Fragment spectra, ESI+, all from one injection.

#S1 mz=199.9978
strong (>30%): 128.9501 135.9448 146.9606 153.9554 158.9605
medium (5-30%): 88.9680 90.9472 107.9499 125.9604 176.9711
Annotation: Reads as inorganic or metal-containing ion. Confidence 0.80. Observed at 2.2 min.

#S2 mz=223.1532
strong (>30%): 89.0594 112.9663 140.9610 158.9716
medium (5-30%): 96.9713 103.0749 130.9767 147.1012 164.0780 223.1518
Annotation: Ion formula probably C10H23O5+. Much of the strong signal is not assigned to this ion. Observed at 3.1 min.

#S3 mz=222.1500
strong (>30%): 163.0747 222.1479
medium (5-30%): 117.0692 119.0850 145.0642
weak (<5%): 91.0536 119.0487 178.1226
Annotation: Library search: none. No formula scored well. Small ions: 119.0850 C9H11+, 117.0692 C9H9+. Observed at 3.1 min.

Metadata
Acquired on: Q Exactive
Method: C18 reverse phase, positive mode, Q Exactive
Run type: blank
Data set: Soil DOM
